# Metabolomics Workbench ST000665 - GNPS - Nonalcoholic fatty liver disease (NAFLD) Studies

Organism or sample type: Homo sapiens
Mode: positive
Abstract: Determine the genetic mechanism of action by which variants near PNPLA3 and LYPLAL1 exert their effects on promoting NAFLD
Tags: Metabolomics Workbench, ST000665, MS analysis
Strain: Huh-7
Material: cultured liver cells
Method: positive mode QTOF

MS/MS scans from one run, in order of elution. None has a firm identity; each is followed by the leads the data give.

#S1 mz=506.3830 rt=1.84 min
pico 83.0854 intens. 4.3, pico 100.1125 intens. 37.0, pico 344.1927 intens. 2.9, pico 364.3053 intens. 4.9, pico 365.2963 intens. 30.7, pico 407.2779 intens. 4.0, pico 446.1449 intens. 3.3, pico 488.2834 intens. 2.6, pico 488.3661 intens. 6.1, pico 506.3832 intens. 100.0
Low-mass fragments fit 100.1125 C6H14N+, 83.0854 C6H11+.

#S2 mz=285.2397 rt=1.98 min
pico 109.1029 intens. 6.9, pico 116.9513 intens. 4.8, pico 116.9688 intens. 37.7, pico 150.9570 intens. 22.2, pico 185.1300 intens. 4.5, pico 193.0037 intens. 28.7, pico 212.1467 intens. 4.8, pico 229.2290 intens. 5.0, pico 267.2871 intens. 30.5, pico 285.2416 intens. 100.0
No confident match or formula.

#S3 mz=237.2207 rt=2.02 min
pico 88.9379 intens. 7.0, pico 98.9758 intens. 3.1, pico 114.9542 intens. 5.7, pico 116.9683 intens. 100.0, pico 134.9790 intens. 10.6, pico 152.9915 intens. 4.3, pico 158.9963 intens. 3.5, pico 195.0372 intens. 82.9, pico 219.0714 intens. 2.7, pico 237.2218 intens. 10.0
Tentative composition C16H29O+. Another ion of the same compound would help confirm this. Much of the strong signal is not assigned to this ion.

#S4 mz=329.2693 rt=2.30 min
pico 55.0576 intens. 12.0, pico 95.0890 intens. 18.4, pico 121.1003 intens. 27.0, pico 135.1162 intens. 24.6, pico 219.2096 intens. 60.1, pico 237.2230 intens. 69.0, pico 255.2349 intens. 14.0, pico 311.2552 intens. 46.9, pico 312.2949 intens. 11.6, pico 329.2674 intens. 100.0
Ion formula C19H37O4+; adduct and structure open. This scan alone may not settle the call.

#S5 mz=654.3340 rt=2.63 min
pico 337.0249 intens. 3.6, pico 393.0876 intens. 4.3 "C15H23O8P2+", pico 469.1190 intens. 2.4, pico 525.1819 intens. 13.5 "C25H35O8P2+", pico 581.2438 intens. 44.8 "C29H43O8P2+ loss of C4H11N", pico 637.3062 intens. 100.0 "C33H51O8P2+ loss of NH3", pico 654.3336 intens. 15.3 "C33H54NO8P2+ (precursor)"
[M+NH4]+ of C33H50O8P2; best candidate, uncertain: CC(C)(C)c1ccc(OP2(=O)OCC3(CO2)COP(=O)(Oc2ccc(C(C)(C)C)cc2C(C)(C)C)OC3)c(C(C)(C)C)c1.
Structure candidates for C33H50O8P2 [M+NH4]+, most likely first: CC(C)(C)c1ccc(OP2(=O)OCC3(CO2)COP(=O)(Oc2ccc(C(C)(C)C)cc2C(C)(C)C)OC3)c(C(C)(C)C)c1 (63%) | other (37%)

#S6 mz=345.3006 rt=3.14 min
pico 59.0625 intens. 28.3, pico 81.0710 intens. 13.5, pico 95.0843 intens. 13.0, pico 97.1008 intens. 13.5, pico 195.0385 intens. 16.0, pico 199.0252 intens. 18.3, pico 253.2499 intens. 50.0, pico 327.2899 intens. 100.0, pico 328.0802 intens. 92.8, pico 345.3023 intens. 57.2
Tentative composition C20H41O4+. This scan alone may not settle the call.

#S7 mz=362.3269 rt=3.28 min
pico 57.0721 intens. 5.2, pico 71.0870 intens. 4.8, pico 85.1021 intens. 3.5, pico 95.0862 intens. 5.2 "C7H11+", pico 109.1014 intens. 3.2, pico 253.2536 intens. 27.1 "C17H33O+", pico 271.2624 intens. 6.7 "C17H35O2+ loss of C3H9NO2", pico 327.2910 intens. 100.0 "C20H39O3+ loss of H2O + NH3", pico 345.3022 intens. 48.5 "C20H41O4+ loss of NH3", pico 362.3273 intens. 7.7 "C20H44NO4+ (precursor)"
Likely the lipid MG 17:0 (C20H40O4, [M+NH4]+).

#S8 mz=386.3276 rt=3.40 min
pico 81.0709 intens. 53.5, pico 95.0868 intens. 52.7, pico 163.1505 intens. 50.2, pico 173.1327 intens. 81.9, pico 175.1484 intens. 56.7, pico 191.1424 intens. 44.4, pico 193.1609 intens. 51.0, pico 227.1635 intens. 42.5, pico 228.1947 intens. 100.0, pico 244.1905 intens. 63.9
Low-mass fragments fit 173.1327 C13H17+, 95.0868 C7H11+, 81.0709 C6H9+.

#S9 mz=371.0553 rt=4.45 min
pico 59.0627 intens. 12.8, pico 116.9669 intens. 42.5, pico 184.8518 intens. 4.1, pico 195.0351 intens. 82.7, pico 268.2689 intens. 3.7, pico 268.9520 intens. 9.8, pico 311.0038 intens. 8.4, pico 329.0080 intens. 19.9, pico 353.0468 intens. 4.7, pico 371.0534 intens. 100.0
Reads as metal adduct ion.

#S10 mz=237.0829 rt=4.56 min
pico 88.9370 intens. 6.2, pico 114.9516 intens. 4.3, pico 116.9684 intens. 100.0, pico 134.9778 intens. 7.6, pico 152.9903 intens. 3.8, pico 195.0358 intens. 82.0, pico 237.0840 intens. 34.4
Reads as calcium adduct ion (CaC8H21O3S+).

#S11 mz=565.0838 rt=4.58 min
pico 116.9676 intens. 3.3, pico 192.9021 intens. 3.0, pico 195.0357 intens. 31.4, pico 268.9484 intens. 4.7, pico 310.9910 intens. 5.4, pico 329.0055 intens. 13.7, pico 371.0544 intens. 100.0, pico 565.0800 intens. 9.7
Tentative formulas, best first: C27H22N2O8PS+, score 0.16.

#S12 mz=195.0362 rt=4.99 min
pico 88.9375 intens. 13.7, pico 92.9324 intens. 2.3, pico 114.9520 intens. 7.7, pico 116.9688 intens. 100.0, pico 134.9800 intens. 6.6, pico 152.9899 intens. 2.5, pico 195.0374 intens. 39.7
Tentative composition C13H8P+. Possibly formed in the source. Much of the strong signal is not assigned to this ion.

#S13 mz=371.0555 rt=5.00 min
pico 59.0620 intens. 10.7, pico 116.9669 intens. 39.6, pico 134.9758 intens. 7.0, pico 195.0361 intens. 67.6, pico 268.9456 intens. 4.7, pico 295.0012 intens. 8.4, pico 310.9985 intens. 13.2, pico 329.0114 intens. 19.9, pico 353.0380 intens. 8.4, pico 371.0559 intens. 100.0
Reads as metal adduct ion.

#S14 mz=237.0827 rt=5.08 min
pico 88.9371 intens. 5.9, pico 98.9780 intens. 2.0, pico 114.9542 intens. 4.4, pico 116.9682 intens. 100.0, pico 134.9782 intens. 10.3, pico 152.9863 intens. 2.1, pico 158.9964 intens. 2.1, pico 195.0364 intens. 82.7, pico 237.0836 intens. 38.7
Reads as calcium adduct ion (CaC8H21O3S+).

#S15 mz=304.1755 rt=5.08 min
pico 69.0349 intens. 7.3, pico 113.0599 intens. 100.0 "C6H9O2+", pico 262.9852 intens. 2.1, pico 287.1475 intens. 14.3, pico 304.1783 intens. 16.4 "C14H26NO6+ (precursor)"
[M+NH4]+ of C14H22O6; a weak lead is C=C(C)C(=O)OCCOCCOCCOC(=O)C(=C)C or something close to it.
Structure candidates for C14H22O6 [M+NH4]+, most likely first: C=C(C)C(=O)OCCOCCOCCOC(=O)C(=C)C (47%) | other (53%)
